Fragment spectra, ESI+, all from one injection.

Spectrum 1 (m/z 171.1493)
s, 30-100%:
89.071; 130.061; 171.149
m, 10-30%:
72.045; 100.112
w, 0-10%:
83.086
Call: Ion C9H19N2O+, likely [M+H]+ of C9H18N2O; structure open. Retention time: 387 s.

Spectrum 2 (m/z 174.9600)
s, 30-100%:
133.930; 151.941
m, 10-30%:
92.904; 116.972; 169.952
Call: Reads as inorganic or metal-containing ion. (p = 0.80). Retention time: 391 s.

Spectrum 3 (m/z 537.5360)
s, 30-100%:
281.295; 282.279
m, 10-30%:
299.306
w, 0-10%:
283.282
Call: [M+H]+ of C34H68N2O2; a weak lead is N-[2-(hexadecanoylamino)ethyl]hexadecanamide, CCCCCCCCCCCCCCCC(=O)NCCNC(=O)CCCCCCCCCCCCCCC or something close to it. Likely class: Fatty Acyls. (p = 0.68). Retention time: 392 s.
Peak formulas, by exact mass: 281.295 C18H37N2+ | 282.279 C18H36NO+ | 299.306 C18H39N2O+
Structure candidates for C34H68N2O2 [M+H]+, most likely first: N-[2-(hexadecanoylamino)ethyl]hexadecanamide, CCCCCCCCCCCCCCCC(=O)NCCNC(=O)CCCCCCCCCCCCCCC, p=68% | none of these, p=32%

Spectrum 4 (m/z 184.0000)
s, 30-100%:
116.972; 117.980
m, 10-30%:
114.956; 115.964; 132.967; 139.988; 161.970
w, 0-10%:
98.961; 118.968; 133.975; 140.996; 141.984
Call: Reads as inorganic or metal-containing ion. (p = 0.80). Retention time: 393 s.

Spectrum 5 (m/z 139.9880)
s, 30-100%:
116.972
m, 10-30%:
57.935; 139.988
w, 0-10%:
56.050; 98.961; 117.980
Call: Reads as inorganic or metal-containing ion. (p = 0.80). Retention time: 393 s.

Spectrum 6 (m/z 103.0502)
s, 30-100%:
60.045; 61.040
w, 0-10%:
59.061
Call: Likely Acetylurea, CC(=O)NC(N)=O (C3H6N2O2, [M+H]+). (p = 0.80). Retention time: 393 s.
Peak formulas, by exact mass: 59.061 C2H7N2+ loss of CO2 | 60.045 C2H6NO+ loss of HNCO
Structure candidates for C3H6N2O2 [M+H]+, most likely first: Acetylurea, CC(=O)NC(N)=O, p=80% | none of these, p=20%

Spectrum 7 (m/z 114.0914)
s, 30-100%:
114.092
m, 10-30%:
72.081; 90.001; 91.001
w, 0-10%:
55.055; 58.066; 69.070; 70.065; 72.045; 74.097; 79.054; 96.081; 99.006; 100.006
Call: Ion C6H12NO+, likely [M+H]+ of C6H11NO; structure open. Retention time: 394 s.

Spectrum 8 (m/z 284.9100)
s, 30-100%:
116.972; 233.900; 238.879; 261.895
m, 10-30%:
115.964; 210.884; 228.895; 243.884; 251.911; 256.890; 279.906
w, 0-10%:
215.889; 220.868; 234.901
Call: Reads as inorganic or metal-containing ion. (p = 0.80). Retention time: 396 s.

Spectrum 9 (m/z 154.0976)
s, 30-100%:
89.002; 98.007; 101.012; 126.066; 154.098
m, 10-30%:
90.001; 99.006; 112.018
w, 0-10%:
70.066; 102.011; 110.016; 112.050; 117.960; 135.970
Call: Ion C7H12N3O+, likely [M+H]+ of C7H11N3O; structure open. Retention time: 396 s.

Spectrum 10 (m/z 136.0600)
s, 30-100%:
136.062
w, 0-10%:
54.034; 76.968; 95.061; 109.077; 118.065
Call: Tentative composition C5H6N5+. Retention time: 397 s.

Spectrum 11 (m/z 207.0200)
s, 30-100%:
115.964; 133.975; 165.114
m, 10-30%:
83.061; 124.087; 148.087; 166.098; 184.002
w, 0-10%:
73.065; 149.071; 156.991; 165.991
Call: No annotation. Retention time: 397 s.

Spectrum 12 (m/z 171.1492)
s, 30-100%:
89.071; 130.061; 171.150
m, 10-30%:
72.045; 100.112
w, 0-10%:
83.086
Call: Ion C9H19N2O+, likely [M+H]+ of C9H18N2O; structure open. Retention time: 398 s.

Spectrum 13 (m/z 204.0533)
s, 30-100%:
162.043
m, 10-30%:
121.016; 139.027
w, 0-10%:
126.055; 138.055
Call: Ion C8H11KN3O+, likely [M+K]+ of C8H11N3O; structure open. Likely class: Organonitrogen compounds. This ion alone may not settle the call. (p = 0.89). Retention time: 398 s.
Peak formulas, by exact mass: 121.016 C4H6KN2+ loss of C4H5NO | 139.027 C4H8KN2O+ loss of C4H3N | 162.043 C6H9KN3+ loss of C2H2O

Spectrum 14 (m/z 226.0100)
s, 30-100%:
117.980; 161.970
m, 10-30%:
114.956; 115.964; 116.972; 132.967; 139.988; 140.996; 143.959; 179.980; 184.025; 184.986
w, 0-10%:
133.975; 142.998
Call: Reads as inorganic or metal-containing ion. (p = 0.80). Retention time: 399 s.

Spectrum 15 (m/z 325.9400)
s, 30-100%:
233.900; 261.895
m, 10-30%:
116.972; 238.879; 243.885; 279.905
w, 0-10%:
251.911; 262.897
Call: Reads as inorganic or metal-containing ion. (p = 0.80). Retention time: 399 s.

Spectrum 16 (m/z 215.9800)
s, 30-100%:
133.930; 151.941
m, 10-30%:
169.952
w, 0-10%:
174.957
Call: Reads as inorganic or metal-containing ion. (p = 0.80). Retention time: 400 s.

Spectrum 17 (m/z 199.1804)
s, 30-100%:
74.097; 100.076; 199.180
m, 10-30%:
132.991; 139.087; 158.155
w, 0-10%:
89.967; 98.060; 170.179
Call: Ion C11H23N2O+, likely [M+H]+ of C11H22N2O; structure open. (p = 0.84). Retention time: 401 s.
Peak formulas, by exact mass: 74.097 C4H12N+ | 98.060 C5H8NO+ | 100.076 C5H10NO+ loss of C6H13N | 158.155 C9H20NO+ loss of C2H3N | 199.180 C11H23N2O+ precursor
Structure candidates for C11H22N2O [M+H]+, most likely first: 3-cyclohexyl-1,1-diethylurea, CCN(CC)C(=O)NC1CCCCC1, p=36% | none of these, p=64%

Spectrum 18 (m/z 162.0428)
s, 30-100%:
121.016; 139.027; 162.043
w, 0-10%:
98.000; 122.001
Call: Reads as calcium adduct ion (CaC2H10N4O2+). (p = 0.67). Retention time: 401 s.

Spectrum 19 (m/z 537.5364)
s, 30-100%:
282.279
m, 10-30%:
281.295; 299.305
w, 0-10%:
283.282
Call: [M+H]+ of C34H68N2O2; a weak lead is N-[2-(hexadecanoylamino)ethyl]hexadecanamide, CCCCCCCCCCCCCCCC(=O)NCCNC(=O)CCCCCCCCCCCCCCC or something close to it. Likely class: Fatty Acyls. (p = 0.68). Retention time: 402 s.
Peak formulas, by exact mass: 281.295 C18H37N2+ | 282.279 C18H36NO+ | 299.305 C18H39N2O+
Structure candidates for C34H68N2O2 [M+H]+, most likely first: N-[2-(hexadecanoylamino)ethyl]hexadecanamide, CCCCCCCCCCCCCCCC(=O)NCCNC(=O)CCCCCCCCCCCCCCC, p=68% | none of these, p=32%

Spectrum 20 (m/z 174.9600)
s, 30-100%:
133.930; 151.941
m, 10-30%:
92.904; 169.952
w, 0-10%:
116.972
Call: Reads as inorganic or metal-containing ion. (p = 0.80). Retention time: 403 s.

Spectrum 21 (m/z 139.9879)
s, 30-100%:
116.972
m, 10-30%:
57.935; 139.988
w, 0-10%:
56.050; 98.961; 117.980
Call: Reads as inorganic or metal-containing ion. (p = 0.80). Retention time: 403 s.

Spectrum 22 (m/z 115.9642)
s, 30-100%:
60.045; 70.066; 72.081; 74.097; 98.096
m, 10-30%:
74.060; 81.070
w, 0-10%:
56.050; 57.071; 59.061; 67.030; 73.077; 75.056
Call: No confident match or formula. Retention time: 403 s.

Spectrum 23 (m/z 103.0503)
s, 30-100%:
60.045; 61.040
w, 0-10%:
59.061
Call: Likely Acetylurea, CC(=O)NC(N)=O (C3H6N2O2, [M+H]+). (p = 0.80). Retention time: 404 s.
Peak formulas, by exact mass: 59.061 C2H7N2+ loss of CO2 | 60.045 C2H6NO+ loss of HNCO
Structure candidates for C3H6N2O2 [M+H]+, most likely first: Acetylurea, CC(=O)NC(N)=O, p=80% | none of these, p=20%

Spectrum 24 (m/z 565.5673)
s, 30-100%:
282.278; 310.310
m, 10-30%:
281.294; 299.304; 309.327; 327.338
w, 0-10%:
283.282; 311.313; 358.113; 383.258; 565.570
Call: Likely N-[2-(hexadecanoylamino)ethyl]octadecanamide, CCCCCCCCCCCCCCCCCC(=O)NCCNC(=O)CCCCCCCCCCCCCCC or a close isomer (C36H72N2O2, [M+H]+). Likely class: Fatty Acyls. (p = 0.73). Retention time: 406 s.
Peak formulas, by exact mass: 281.294 C18H37N2+ | 282.278 C18H36NO+ | 299.304 C18H39N2O+ | 309.327 C20H41N2+ | 310.310 C20H40NO+ | 327.338 C20H43N2O+ | 565.570 C36H73N2O2+ precursor
Structure candidates for C36H72N2O2 [M+H]+, most likely first: N-[2-(hexadecanoylamino)ethyl]octadecanamide, CCCCCCCCCCCCCCCCCC(=O)NCCNC(=O)CCCCCCCCCCCCCCC, p=73% | none of these, p=27%

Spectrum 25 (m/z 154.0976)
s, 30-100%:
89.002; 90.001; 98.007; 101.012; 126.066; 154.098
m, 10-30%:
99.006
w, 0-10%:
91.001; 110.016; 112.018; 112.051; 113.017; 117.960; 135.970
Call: Ion C7H12N3O+, likely [M+H]+ of C7H11N3O; structure open. Retention time: 407 s.

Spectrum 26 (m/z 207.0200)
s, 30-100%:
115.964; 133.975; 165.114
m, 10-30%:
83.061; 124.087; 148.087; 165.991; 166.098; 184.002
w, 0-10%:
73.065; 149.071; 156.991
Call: Unassigned. Retention time: 408 s.

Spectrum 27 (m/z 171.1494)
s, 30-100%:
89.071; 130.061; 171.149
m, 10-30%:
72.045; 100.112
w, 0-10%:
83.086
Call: Ion C9H19N2O+, likely [M+H]+ of C9H18N2O; structure open. Retention time: 408 s.

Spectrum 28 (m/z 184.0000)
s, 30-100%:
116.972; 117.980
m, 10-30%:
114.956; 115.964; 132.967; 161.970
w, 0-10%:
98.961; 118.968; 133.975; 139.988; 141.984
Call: Reads as inorganic or metal-containing ion. (p = 0.80). Retention time: 409 s.

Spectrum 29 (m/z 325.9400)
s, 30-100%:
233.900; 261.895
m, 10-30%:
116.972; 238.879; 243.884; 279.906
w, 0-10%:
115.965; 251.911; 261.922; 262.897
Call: Reads as inorganic or metal-containing ion. (p = 0.80). Retention time: 410 s.

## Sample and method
Source given for the study: environmental samples
Acquired on: Q Exactive
Preparation in this study: C18 reversed-phase UHPLC on a Thermo Q Exactive, positive-mode data-dependent LC-MS/MS.
Study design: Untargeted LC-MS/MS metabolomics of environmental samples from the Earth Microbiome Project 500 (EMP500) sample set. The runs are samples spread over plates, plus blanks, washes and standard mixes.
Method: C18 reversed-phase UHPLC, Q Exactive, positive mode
Data set: EMP 500 Metabolomics
Repository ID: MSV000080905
